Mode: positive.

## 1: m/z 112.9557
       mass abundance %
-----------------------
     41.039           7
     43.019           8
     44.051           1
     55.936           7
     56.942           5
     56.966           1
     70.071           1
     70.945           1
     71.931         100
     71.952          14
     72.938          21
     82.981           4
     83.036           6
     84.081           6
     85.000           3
Likely inorganic or metal-containing ion.

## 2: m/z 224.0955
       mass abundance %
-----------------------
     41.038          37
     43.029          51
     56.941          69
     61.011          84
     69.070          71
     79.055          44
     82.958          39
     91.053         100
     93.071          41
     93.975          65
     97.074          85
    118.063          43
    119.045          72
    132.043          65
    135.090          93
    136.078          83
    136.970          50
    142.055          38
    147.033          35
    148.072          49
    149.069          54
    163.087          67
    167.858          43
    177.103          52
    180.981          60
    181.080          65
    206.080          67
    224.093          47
Low-mass fragments fit 79.055 C6H7+, 69.070 C5H9+, 41.038 C3H5+.

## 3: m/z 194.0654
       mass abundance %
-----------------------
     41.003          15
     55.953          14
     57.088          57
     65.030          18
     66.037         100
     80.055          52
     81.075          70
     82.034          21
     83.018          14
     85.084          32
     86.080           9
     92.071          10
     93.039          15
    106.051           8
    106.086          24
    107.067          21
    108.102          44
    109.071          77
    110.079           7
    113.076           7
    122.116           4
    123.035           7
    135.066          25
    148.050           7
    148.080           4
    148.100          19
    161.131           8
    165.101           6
Low-mass fragments fit 135.066 C6H7N4+, 106.086 C4H12NO2+, 92.071 C3H10NO2+.

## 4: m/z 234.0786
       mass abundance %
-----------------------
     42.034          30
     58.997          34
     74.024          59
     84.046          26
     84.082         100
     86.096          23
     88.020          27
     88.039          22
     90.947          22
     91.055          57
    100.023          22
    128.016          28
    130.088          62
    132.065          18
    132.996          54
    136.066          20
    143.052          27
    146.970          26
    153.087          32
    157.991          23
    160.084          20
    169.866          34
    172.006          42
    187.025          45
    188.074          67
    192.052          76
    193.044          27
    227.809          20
Ion formula probably C9H16NO4S+. This spectrum alone may not be enough to confirm it.

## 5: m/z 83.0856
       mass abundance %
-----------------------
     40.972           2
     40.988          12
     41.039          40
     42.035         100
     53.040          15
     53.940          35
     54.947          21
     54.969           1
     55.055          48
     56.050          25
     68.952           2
Mass differences fit C2H4 to 55.055, C3H6 to 41.039. Low-mass fragments fit 41.039 C3H5+.

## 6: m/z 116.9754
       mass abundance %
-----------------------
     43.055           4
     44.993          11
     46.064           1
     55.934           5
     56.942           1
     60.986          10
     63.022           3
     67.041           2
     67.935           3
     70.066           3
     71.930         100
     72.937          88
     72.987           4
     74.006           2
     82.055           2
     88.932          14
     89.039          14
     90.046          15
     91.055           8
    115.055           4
Likely inorganic or metal-containing ion.

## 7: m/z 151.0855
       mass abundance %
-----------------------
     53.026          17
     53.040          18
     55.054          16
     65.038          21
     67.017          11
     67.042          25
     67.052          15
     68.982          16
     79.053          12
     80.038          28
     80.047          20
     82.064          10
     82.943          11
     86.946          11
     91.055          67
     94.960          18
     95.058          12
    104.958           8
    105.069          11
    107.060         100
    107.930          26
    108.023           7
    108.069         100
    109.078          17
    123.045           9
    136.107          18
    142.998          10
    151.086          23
Low-mass fragments fit 107.060 C6H7N2+, 105.069 C8H9+, 91.055 C7H7+, 82.064 C5H8N+, 65.038 C5H5+, 55.054 C4H7+.

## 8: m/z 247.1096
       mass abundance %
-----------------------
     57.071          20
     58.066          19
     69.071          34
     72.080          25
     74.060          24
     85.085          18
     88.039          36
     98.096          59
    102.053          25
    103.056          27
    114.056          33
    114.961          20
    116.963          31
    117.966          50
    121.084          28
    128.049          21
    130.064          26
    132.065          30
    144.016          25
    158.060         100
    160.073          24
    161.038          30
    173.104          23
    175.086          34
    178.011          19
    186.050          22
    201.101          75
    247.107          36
Low-mass fragments fit 132.065 C5H10NO3+, 98.096 C6H12N+, 88.039 C3H6NO2+, 74.060 C3H8NO+, 72.080 C4H10N+, 58.066 C3H8N+.

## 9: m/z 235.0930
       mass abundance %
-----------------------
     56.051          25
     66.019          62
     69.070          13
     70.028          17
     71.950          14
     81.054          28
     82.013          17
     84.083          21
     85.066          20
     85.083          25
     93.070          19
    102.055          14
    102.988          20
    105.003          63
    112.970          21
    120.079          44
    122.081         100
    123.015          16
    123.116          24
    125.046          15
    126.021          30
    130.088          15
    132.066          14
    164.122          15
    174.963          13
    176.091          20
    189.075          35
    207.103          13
Low-mass fragments fit 132.066 C5H10NO3+, 123.116 C9H15+, 122.081 C4H12NO3+, 102.055 C4H8NO2+, 93.070 C7H9+, 70.028 C3H4NO+, 69.070 C5H9+.

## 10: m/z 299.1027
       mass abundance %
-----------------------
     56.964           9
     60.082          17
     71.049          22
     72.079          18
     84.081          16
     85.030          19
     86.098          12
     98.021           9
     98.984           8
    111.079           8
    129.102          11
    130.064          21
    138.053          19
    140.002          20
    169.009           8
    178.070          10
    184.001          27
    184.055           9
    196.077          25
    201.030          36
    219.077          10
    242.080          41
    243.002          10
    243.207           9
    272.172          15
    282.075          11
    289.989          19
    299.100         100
Low-mass fragments fit 130.064 C9H8N+, 129.102 C6H13N2O+, 84.081 C5H10N+.

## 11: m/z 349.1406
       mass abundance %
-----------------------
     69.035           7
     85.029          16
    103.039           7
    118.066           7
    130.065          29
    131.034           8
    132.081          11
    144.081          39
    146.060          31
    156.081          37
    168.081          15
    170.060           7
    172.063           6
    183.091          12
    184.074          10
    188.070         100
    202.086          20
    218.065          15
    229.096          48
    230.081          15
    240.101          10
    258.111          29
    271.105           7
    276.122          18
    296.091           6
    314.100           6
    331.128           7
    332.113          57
Ion C17H21N2O6+, likely [M+H]+ of C17H20N2O6; structure open.
Fragment ions: 332.113 C17H18NO6+ loss of NH3; 331.128 C17H19N2O5+ loss of H2O; 296.091 C17H14NO4+ loss of 2 H2O + NH3; 276.122 C15H18NO4+ loss of C2H3NO2; 258.111 C15H16NO3+ loss of C2H5NO3; 240.101 C15H14NO2+; 230.081 C13H12NO3+; 229.096 C13H13N2O2+; 218.065 C8H12NO6+; 202.086 C12H12NO2+; 188.070 C11H10NO2+; 183.091 C12H11N2+; 170.060 C11H8NO+; 168.081 C12H10N+; 156.081 C11H10N+; 146.060 C9H8NO+; 144.081 C10H10N+; 132.081 C9H10N+; 131.034 C5H7O4+; 130.065 C9H8N+; 103.039 C4H7O3+; 85.029 C4H5O2+

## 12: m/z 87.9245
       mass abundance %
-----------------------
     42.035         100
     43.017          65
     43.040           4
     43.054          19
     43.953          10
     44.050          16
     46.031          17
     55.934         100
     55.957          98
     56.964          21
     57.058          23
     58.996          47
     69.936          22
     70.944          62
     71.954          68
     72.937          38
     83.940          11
Likely inorganic or metal-containing ion. A better scan would help confirm this.

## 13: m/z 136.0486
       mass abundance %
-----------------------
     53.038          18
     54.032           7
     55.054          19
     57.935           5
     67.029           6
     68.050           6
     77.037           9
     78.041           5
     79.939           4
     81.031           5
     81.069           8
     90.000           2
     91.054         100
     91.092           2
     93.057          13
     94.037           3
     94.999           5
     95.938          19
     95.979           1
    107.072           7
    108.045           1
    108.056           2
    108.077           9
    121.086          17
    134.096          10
Low-mass fragments fit 68.050 C4H6N+, 67.029 C3H3N2+, 53.038 C4H5+.

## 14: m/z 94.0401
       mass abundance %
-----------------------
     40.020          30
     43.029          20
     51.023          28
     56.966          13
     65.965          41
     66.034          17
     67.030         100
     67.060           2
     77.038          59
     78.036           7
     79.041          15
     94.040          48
Ion C4H4N3+, likely [M+H]+ of C4H3N3; structure open.

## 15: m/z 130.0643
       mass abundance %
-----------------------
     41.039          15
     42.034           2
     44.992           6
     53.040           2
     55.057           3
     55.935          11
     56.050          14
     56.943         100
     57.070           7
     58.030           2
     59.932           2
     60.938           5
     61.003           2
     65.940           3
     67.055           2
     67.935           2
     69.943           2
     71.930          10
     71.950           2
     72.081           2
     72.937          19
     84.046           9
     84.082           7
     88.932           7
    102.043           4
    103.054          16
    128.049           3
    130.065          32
Mass differences fit HCN to 103.054. Low-mass fragments fit 103.054 C8H7+, 57.070 C4H9+, 56.050 C3H6N+.

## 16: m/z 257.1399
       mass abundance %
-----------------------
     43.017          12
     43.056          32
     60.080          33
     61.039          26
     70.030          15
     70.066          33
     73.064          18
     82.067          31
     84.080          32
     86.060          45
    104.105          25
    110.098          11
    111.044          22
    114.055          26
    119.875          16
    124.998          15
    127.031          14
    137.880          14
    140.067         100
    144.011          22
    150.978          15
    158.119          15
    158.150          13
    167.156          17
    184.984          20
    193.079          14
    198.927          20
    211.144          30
Low-mass fragments fit 86.060 C4H8NO+, 84.080 C5H10N+, 43.017 C2H3O+.

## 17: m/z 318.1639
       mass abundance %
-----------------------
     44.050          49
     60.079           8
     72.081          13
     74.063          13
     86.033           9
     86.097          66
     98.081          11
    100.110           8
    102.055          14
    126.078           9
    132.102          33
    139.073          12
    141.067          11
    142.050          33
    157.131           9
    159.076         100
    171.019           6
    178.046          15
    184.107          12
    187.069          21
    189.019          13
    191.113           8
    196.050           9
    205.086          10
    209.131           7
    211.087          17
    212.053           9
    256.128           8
Low-mass fragments fit 159.076 C6H11N2O3+, 132.102 C6H14NO2+, 102.055 C4H8NO2+, 86.097 C5H12N+, 72.081 C4H10N+, 44.050 C2H6N+.

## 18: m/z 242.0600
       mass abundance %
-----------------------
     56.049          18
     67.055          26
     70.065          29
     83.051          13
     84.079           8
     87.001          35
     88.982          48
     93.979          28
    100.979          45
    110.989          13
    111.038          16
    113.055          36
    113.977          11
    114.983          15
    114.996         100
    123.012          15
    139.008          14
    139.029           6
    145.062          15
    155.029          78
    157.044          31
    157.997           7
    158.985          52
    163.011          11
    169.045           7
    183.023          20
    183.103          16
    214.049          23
Low-mass fragments fit 70.065 C4H8N+, 67.055 C5H7+, 56.049 C3H6N+.

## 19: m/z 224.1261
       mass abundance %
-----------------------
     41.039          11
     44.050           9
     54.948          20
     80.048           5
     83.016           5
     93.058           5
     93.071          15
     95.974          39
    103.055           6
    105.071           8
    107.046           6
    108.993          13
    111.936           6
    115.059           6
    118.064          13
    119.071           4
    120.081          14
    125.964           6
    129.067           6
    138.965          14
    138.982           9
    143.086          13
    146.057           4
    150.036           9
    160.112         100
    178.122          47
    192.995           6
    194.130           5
Ion formula probably C12H18NO3+. This spectrum alone may not be enough to confirm it.
Fragment ions: 178.122 C11H16NO+ loss of CH2O2; 160.112 C11H14N+ loss of CH2O2 + H2O; 143.086 C11H11+ loss of CH7NO3; 120.081 C8H10N+; 118.064 C8H8N+; 103.055 C8H7+; 93.071 C7H9+; 80.048 C5H6N+; 44.050 C2H6N+; 41.039 C3H5+

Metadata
Organism: Homo sapiens
Acquired on: 6545 Q-TOF LC/MS
Data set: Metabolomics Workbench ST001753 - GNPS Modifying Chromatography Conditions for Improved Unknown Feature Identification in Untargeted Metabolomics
Tags: GNPS
Repository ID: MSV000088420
